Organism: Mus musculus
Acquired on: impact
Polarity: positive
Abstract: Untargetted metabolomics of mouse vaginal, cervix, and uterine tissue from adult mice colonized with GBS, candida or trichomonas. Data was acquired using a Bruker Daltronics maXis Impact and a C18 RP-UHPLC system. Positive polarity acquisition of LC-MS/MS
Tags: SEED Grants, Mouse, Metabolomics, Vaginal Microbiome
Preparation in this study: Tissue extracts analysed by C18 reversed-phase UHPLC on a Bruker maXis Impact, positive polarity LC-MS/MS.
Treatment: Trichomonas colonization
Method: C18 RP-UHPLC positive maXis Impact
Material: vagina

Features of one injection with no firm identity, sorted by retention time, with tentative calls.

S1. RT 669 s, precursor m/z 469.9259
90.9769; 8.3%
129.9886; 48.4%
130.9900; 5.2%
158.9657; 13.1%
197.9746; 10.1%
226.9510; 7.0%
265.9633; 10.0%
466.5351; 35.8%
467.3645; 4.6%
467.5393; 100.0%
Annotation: Reads as inorganic or metal-containing ion.

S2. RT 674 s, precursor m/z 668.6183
90.9777; 5.6%
129.9875; 8.7%
158.9643; 28.1%
226.9523; 60.4%
265.9638; 8.9%
283.2651; 100.0% (C18H35O2+)
284.2667; 10.9%
294.9371; 2.9%
309.2826; 5.0%
311.2968; 85.4% (C20H39O2+)
312.2972; 19.5%
362.9317; 2.7%
666.6112; 3.9%
668.6187; 43.5% (precursor)
Annotation: Tentative composition C41H82NO5+.

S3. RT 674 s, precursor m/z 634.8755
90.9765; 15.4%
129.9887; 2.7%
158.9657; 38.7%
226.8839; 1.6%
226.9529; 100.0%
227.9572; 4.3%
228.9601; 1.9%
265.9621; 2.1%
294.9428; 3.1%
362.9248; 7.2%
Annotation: Reads as inorganic or metal-containing ion.

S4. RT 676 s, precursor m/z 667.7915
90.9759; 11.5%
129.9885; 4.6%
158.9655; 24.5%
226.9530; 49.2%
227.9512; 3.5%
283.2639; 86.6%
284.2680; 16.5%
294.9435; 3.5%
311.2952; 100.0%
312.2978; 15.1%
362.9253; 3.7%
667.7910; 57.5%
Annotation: Reads as inorganic or metal-containing ion. This scan alone may not settle the call.

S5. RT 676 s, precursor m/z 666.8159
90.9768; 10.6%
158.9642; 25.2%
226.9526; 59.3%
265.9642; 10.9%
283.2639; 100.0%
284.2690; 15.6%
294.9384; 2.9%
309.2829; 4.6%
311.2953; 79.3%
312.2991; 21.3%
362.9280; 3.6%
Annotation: Reads as inorganic or metal-containing ion.

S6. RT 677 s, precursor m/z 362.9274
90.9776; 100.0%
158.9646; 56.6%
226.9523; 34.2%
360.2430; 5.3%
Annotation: Reads as inorganic or metal-containing ion.

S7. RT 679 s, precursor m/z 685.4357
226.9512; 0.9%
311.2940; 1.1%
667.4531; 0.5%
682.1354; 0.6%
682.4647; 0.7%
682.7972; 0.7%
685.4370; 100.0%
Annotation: The ion is C42H63NaO4P+. Another ion of the same compound would help confirm this.

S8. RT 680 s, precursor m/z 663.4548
90.9755; 6.1%
129.9876; 7.2%
158.9645; 21.3%
216.9244; 5.1%
226.9532; 41.5%
265.9650; 5.8%
283.2632; 21.5%
311.2933; 10.0%
383.1391; 6.1%
439.1990; 33.0%
440.2091; 6.8%
495.2671; 100.0% (C30H40O4P+ loss of C12H24)
496.2267; 4.5%
496.2719; 31.0%
497.2774; 7.0%
551.3298; 57.0% (C34H48O4P+ loss of C8H16)
552.3325; 25.2%
553.3280; 4.9%
607.3940; 40.6% (C38H56O4P+ loss of C4H8)
608.3995; 13.7%
663.4497; 20.1% (precursor)
Annotation: [M+H]+ of C42H63O4P; best candidate, uncertain: Tris(2,4-di-tert-butylphenyl)phosphate, CC(C)(C)c1ccc(OP(=O)(Oc2ccc(C(C)(C)C)cc2C(C)(C)C)Oc2ccc(C(C)(C)C)cc2C(C)(C)C)c(C(C)(C)C)c1. Likely class: Organic phosphoric acids and derivatives.
Ranked candidates for C42H63O4P [M+H]+: Tris(2,4-di-tert-butylphenyl)phosphate, CC(C)(C)c1ccc(OP(=O)(Oc2ccc(C(C)(C)C)cc2C(C)(C)C)Oc2ccc(C(C)(C)C)cc2C(C)(C)C)c(C(C)(C)C)c1: 0.61; tris(3,5-ditert-butylphenyl) phosphate, CC(C)(C)c1cc(OP(=O)(Oc2cc(C(C)(C)C)cc(C(C)(C)C)c2)Oc2cc(C(C)(C)C)cc(C(C)(C)C)c2)cc(C(C)(C)C)c1: 0.04; something else: 0.35

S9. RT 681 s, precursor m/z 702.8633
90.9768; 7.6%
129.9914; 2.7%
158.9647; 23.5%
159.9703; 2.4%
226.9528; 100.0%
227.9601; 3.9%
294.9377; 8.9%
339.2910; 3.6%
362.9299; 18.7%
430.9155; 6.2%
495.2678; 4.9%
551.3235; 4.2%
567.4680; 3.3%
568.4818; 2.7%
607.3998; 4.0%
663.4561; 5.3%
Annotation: Reads as salt cluster ion (C7H14O21P2Na9+). This scan alone may not settle the call.

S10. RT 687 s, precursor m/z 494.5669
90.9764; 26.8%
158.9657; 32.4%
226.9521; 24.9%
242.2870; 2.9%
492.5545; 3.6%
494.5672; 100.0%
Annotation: Reads as inorganic or metal-containing ion. This scan alone may not settle the call.

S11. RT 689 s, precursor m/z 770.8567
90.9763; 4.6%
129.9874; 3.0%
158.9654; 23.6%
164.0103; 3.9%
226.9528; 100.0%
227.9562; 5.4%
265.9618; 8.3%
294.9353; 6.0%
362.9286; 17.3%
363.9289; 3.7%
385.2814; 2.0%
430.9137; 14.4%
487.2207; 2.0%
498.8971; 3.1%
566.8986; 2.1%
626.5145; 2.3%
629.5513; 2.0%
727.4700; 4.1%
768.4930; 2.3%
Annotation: Reads as salt cluster ion (C11H7O18F6Na10+). This scan alone may not settle the call.

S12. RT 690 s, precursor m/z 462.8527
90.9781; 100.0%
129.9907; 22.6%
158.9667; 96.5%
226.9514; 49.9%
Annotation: Reads as salt cluster ion (C4H8O10Cl2Na6K+).

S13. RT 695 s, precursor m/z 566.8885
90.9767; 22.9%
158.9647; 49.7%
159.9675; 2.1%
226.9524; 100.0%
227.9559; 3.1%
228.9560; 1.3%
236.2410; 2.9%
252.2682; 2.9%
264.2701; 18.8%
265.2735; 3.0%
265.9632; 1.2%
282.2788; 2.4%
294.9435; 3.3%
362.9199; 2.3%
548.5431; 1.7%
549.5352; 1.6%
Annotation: Reads as inorganic or metal-containing ion.

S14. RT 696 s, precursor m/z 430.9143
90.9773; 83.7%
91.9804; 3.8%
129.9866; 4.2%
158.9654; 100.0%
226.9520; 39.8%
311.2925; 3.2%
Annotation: Reads as inorganic or metal-containing ion.

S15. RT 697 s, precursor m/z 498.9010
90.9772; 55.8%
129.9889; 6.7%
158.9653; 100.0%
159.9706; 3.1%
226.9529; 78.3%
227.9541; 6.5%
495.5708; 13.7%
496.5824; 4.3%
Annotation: Reads as salt cluster ion (C7H3O10F6Na6+).

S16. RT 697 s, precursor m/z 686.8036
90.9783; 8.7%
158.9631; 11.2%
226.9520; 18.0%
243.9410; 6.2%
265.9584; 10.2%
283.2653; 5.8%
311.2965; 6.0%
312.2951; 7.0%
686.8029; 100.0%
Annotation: Reads as inorganic or metal-containing ion.

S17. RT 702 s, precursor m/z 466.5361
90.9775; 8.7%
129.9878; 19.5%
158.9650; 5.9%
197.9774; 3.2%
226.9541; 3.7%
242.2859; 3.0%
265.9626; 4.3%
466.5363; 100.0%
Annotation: Reads as inorganic or metal-containing ion.

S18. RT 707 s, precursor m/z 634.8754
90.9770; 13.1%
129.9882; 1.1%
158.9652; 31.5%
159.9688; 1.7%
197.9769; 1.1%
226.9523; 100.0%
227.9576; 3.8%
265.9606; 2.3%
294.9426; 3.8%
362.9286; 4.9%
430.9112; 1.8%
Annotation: Reads as inorganic or metal-containing ion.

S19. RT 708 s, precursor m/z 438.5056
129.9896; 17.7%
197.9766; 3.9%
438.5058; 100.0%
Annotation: Reads as inorganic or metal-containing ion.
